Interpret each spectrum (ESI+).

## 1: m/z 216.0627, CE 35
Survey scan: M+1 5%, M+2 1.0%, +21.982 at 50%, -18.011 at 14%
62.061 100 C2H8NO+
73.996 13
98.984 64 H4O4P+
140.011 12 C2H7NO4P+
148.012 13
173.022 42 C3H10O6P+
196.036 12
Call: [M+H]+ of C5H14NO6P, probably glycerol-3-phosphoethanolamine, NCCOP(=O)(O)OCC(O)CO. Class: Glycerophospholipids. Confidence 0.84. Retention 8.0 min.
Structure candidates for C5H14NO6P [M+H]+, most likely first: 0.84 glycerol-3-phosphoethanolamine, NCCOP(=O)(O)OCC(O)CO | 0.16 not listed

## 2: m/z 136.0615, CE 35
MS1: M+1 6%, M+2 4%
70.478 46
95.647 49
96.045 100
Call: Ion formula probably C5H6N5+. A better scan would help confirm this. Much of the strong signal is not assigned to this ion. Retention 7.7 min.

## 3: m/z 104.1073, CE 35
58.066 10 C3H8N+ dimethyliminium
60.082 13 C3H10N+ protonated trimethylamine
62.930 4
64.933 2
86.061 13
104.107 100 C5H14NO+ (precursor)
Call: [M]+ of C5H14NO, probably Choline, C[N+](C)(C)CCO. Class: Organonitrogen compounds. Confidence 0.81. The spectrum may be mixed. Retention 11.1 min.
Structure candidates, most likely first: 0.81 Choline, C[N+](C)(C)CCO as [M]+ | 0.03 1-(trimethylazaniumyl)ethanolate, CC([O-])[N+](C)(C)C as [M+H]+ | 0.16 not listed

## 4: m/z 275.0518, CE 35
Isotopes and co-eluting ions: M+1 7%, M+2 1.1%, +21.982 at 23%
81.034 6 C5H5O+
85.029 2
109.029 8 C6H5O2+
113.000 100 CH6O4P+
154.026 8
Call: Tentatively COP(=O)(O)OC1C(O)C(O)C(O)C(O)C1O or a related isomer (C7H15O9P, [M+H]+). Confidence 0.51. Retention 8.4 min.
Structure candidates for C7H15O9P [M+H]+, most likely first: 0.38 COP(=O)(O)OC1C(O)C(O)C(O)C(O)C1O | 0.62 not listed

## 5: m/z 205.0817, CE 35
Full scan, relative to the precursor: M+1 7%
64.928 3
76.040 38 C2H6NO2+
84.045 100 C4H6NO+
93.981 4
102.056 5 C4H8NO2+ (piece *CCC(N)C(=O)O)
110.147 4
114.055 5 C5H8NO2+
127.059 6
130.050 65 C5H8NO3+
134.045 5 C4H8NO4+
138.054 4
139.059 21
142.050 58 C6H8NO3+
145.069 6
149.023 91
188.055 21 C7H10NO5+
190.049 8
205.083 8 C7H13N2O5+ (precursor)
Call: [M+H]+ of C7H12N2O5, probably Glutamylglycine, NC(CCC(=O)NCC(=O)O)C(=O)O. Class: Carboxylic acids and derivatives. Confidence 0.71. Retention 8.6 min.
Structure candidates for C7H12N2O5 [M+H]+, most likely first: 0.71 Glutamylglycine, NC(CCC(=O)NCC(=O)O)C(=O)O | 0.29 not listed

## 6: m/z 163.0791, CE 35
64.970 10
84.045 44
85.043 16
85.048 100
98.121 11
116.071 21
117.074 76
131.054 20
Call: Neutral losses: CH4O to 131.054, CH2O2 to 117.074. Retention 4.8 min.

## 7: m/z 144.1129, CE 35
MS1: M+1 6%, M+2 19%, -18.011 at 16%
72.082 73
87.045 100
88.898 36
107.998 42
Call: Ion formula C6H14N3O+; adduct and structure open. A better scan would help confirm this. Much of the strong signal is not assigned to this ion. Retention 12.8 min.

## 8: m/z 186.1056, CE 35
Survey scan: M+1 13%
60.081 13 C3H10N+
127.032 83 C5H7N2S+
130.078 4
186.106 100 C8H16N3S+ (precursor)
Call: Ion formula probably C8H16N3S+. Confidence 0.68. Retention 7.4 min.

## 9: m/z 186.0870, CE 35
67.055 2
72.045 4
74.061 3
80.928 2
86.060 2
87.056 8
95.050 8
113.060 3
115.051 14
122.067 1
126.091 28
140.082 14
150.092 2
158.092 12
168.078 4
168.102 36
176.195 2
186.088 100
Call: Ion formula probably C7H12N3O3+. This spectrum alone may not be enough to confirm it. The spectrum may be mixed. Retention 4.6 min.

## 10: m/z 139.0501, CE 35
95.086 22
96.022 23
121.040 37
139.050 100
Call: Ion C6H7N2O2+, likely [M+H]+ of C6H6N2O2; structure open. The spectrum may be mixed. Retention 6.7 min.

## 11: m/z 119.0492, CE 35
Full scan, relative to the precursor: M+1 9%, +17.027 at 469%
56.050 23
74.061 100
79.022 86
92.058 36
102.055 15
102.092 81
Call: Ion formula C8H7O+; adduct and structure open. A better scan would help confirm this. Much of the strong signal is not assigned to this ion. Retention 6.1 min.

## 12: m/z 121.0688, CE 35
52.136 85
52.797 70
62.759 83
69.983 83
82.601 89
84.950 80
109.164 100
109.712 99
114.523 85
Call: Ion formula probably C4H10NO3+. What was isolated is the M+1 isotope of that ion. Retention 7.1 min.

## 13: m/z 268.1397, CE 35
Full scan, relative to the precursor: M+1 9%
86.097 14 C5H12N+
132.102 6 C6H14NO2+
136.062 6 C5H6N5+
137.046 100 C5H5N4O+
152.056 6 C5H6N5O+
231.899 3
Call: Ion C11H18N5O3+, likely [M+H]+ of C11H17N5O3; structure open. Class: Carboxylic acids and derivatives. Confidence 0.90. Retention 4.4 min.

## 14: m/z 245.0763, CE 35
84.045 86 C4H6NO+
84.082 67 C5H10N+
125.109 76
134.045 100 C4H8NO4+
234.729 70
Call: Ion formula probably C9H13N2O6+. Class: Carboxylic acids and derivatives. Confidence 0.90. Retention 10.7 min.
Structure candidates, most likely first: 0.12 Asp-Glu, NC(CC(=O)O)C(=O)NC(CCC(=O)O)C(=O)O as [M+H-H2O]+ | 0.08 PyroGlu-Asp, O=C(O)CC(NC(=O)C1CCC(=O)N1)C(=O)O as [M+H]+ | 0.03 NC(CCC(=O)O)C(=O)NC(CC(=O)O)C(=O)O as [M+H-H2O]+ | 0.77 not listed

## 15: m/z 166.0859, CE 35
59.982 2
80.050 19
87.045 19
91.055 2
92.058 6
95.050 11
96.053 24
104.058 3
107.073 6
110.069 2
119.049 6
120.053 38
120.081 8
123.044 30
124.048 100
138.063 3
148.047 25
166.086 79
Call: Ion formula C9H12NO2+; adduct and structure open. Much of the strong signal is not assigned to this ion. The spectrum may be mixed. Retention 6.1 min.

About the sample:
Species: Mus musculus
Acquired on: Thermo Q Exactive Orbitrap
Genotype: wild type
Material: placenta
Method: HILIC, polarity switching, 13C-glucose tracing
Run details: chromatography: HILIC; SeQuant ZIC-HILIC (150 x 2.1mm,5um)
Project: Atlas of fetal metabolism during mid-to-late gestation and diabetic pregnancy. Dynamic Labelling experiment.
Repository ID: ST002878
